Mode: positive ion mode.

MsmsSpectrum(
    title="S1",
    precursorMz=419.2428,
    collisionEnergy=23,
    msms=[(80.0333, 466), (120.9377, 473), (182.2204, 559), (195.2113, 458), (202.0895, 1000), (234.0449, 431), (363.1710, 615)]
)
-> Ion formula probably C24H35O6+. Another ion of the same compound would help confirm this. Much of the strong signal is not assigned to this ion. The spectrum may be mixed. It comes off at 1670 s.

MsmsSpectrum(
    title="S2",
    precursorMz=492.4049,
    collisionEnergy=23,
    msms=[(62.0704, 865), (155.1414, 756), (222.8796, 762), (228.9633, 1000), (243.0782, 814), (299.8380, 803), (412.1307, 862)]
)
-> Ion formula probably C30H54NO4+. A better scan would help confirm this. Much of the strong signal is not assigned to this ion. It comes off at 1671 s.

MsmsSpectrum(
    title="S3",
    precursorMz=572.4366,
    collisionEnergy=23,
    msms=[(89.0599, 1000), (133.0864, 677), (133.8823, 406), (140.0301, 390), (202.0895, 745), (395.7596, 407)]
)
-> Ion formula probably C28H62NO10+. It comes off at 1673 s.

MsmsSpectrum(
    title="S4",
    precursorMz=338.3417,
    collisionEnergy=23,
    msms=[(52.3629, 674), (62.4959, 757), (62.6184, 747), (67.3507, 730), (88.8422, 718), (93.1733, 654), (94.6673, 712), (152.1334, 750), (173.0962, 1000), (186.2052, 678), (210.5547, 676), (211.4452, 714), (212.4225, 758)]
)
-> Ion formula probably C22H44NO+. Much of the strong signal is not assigned to this ion. It comes off at 1674 s.

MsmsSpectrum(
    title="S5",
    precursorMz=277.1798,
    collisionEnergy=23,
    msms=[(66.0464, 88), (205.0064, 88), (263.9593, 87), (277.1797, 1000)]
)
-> Ion formula probably C17H25O3+. A better scan would help confirm this. It comes off at 1677 s.

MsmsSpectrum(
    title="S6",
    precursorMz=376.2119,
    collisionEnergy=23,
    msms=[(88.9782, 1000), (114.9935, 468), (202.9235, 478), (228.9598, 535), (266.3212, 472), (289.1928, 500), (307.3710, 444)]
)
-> Ion formula probably C21H30NO5+. A better scan would help confirm this. Much of the strong signal is not assigned to this ion. It comes off at 1677 s.

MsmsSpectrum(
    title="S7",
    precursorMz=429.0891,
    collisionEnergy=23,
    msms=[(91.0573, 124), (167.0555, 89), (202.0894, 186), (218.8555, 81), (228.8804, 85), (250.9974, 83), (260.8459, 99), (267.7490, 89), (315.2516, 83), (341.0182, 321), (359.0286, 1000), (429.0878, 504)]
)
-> Likely siloxane background ion. (p = 0.95) The spectrum may be mixed. It comes off at 1678 s.

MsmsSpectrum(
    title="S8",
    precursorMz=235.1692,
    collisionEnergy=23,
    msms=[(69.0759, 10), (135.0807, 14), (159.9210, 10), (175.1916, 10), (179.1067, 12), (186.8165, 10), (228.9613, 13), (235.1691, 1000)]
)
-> Ion formula probably C15H23O2+. It comes off at 1678 s.

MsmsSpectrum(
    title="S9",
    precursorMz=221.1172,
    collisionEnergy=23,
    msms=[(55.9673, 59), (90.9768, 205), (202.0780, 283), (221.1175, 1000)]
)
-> Ion formula probably C13H17O3+. May be an in-source fragment. It comes off at 1680 s.

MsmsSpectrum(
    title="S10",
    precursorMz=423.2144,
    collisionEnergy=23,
    msms=[(83.8692, 41), (122.0035, 46), (173.2052, 42), (202.0779, 245, "C16H10+•"), (281.1740, 55, "C16H25O4+"), (338.7663, 41), (406.4650, 46), (423.2138, 1000, "precursor")]
)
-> Ion formula probably C24H32NaO5+. Another ion of the same compound would help confirm this. (p = 0.63). It comes off at 1680 s.

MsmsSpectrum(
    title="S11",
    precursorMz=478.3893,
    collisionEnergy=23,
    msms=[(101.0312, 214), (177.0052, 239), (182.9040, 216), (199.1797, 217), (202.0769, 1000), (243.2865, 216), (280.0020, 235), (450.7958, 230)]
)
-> Ion formula probably C29H52NO4+. A better scan would help confirm this. Much of the strong signal is not assigned to this ion. The spectrum may be mixed. It comes off at 1681 s.

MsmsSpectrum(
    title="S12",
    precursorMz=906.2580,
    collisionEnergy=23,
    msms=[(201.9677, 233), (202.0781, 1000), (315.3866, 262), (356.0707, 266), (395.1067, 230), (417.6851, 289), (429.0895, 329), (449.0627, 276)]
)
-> Likely siloxane background ion. A better scan would help confirm this. (p = 0.93). It comes off at 1681 s.

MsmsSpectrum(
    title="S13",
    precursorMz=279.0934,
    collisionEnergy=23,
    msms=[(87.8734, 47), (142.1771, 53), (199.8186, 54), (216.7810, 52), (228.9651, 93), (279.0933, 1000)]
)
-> Ion formula probably C18H16OP+. A better scan would help confirm this. It comes off at 1682 s.

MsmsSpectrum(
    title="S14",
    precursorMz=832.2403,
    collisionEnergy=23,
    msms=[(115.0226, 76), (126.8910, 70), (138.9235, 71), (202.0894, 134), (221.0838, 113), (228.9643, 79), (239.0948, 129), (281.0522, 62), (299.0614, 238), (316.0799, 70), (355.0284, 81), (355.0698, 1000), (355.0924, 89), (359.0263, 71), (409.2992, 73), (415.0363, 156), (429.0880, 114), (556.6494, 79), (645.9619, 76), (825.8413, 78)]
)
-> Likely siloxane background ion. A better scan would help confirm this. (p = 0.93). It comes off at 1682 s.

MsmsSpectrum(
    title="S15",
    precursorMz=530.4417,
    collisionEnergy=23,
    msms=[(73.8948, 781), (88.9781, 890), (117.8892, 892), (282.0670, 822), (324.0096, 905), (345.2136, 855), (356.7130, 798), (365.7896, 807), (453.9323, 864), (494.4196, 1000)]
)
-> Ion formula probably C30H60NO6+. Much of the strong signal is not assigned to this ion. It comes off at 1686 s.

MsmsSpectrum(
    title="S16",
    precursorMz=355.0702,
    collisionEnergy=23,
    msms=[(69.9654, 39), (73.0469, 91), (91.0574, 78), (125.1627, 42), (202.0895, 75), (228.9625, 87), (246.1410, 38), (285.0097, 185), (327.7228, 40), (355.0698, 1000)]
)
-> Likely siloxane background ion. (p = 0.95). It comes off at 1686 s.

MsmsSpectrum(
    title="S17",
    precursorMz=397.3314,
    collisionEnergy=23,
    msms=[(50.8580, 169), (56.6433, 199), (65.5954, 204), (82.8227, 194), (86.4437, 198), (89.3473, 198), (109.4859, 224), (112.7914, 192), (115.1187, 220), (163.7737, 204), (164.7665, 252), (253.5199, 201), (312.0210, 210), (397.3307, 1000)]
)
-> Ion formula probably C24H45O4+. A better scan would help confirm this. Much of the strong signal is not assigned to this ion. It comes off at 1687 s.

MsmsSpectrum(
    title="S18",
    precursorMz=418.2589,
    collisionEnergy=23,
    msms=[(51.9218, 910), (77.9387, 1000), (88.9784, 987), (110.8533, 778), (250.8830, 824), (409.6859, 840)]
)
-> Ion formula probably C24H36NO5+. A better scan would help confirm this. Much of the strong signal is not assigned to this ion. It comes off at 1694 s.

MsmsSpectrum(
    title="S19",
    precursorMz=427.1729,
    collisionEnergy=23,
    msms=[(202.0780, 968, "C16H10+•"), (248.2766, 165), (335.3741, 146), (379.6803, 159), (427.1719, 1000, "precursor")]
)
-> Ion formula probably C22H28NaO7+. Another ion of the same compound would help confirm this. (p = 0.64). It comes off at 1696 s.

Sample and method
Source: Homo sapiens
Instrument: Thermo Orbitrap Exploris 240
Run details: time: 24 hours post infection; material: cultured fibroblast cells; treatment: mock infection; strain: HFF-hTERT fibroblasts; sample source: Primary human fibroblast cells (HFF); chromatography: Reversed phase; Phenomenex Kinetex C18 (100 x 2.1mm,2.6um)
Title: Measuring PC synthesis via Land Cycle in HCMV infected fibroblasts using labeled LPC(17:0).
